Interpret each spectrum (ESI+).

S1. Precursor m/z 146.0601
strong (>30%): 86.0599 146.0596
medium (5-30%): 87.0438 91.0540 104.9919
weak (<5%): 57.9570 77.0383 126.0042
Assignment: Composition C9H8NO+; not identified further. Possibly formed in the source. Elutes at 2.8 min.

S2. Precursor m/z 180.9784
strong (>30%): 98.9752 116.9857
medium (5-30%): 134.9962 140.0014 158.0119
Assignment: Reads as inorganic or metal-containing ion. Elutes at 2.8 min.

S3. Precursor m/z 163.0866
strong (>30%): 120.0441 [C7H6NO+ loss of C2H5N]
medium (5-30%): 60.9949 80.9475 92.0491 [C6H6N+ loss of C3H5NO] 130.0648 132.0803
Assignment: Ion C9H11N2O+, likely [M+H]+ of C9H10N2O; structure open. Elutes at 2.7 min.

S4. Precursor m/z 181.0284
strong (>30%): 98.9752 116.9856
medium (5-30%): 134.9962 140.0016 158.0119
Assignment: Likely calcium adduct ion: CaC6H9N2O2+. Elutes at 2.8 min.

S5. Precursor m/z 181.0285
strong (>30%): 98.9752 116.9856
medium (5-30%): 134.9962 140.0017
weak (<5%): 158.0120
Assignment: Likely calcium adduct ion: CaC6H9N2O2+. Elutes at 2.5 min.

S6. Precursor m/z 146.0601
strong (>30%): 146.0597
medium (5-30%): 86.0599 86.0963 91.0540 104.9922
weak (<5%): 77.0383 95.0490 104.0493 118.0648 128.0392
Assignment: Composition C9H8NO+; not identified further. Possibly formed in the source. Elutes at 2.5 min.

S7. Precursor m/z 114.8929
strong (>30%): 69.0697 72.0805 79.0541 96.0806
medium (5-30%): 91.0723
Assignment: Unassigned. Elutes at 2.7 min.

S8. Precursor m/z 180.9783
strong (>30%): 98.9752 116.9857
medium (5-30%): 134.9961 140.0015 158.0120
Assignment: Reads as inorganic or metal-containing ion. Elutes at 2.7 min.

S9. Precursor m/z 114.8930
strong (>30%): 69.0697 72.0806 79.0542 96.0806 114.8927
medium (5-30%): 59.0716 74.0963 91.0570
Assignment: Unknown. Elutes at 2.4 min.

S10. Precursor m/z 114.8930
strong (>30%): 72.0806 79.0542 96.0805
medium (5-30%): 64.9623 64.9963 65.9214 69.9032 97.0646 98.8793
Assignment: No confident match or formula. Elutes at 2.6 min.

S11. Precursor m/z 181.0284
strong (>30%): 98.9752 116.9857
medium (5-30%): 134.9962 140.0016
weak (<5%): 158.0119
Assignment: Likely calcium adduct ion: CaC6H9N2O2+. Elutes at 2.7 min.

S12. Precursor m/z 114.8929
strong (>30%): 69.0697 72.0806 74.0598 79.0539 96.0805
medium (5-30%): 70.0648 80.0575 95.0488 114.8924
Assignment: Unknown. Elutes at 2.8 min.

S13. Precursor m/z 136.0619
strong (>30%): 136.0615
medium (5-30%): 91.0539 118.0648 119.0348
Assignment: Composition C5H6N5+; not identified further. Elutes at 2.5 min.

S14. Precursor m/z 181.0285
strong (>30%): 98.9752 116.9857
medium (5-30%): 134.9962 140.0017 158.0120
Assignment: Likely calcium adduct ion: CaC6H9N2O2+. Elutes at 2.6 min.

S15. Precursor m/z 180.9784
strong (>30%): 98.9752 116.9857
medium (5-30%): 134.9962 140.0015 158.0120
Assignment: Reads as inorganic or metal-containing ion. Elutes at 2.5 min.

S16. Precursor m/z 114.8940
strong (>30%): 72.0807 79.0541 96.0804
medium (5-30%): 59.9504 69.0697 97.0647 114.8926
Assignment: No confident match or formula. Elutes at 2.6 min.

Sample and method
MS platform: Thermo Fusion
Run details: run type: standard; method: positive ion mode; material: metabolite standards
Project: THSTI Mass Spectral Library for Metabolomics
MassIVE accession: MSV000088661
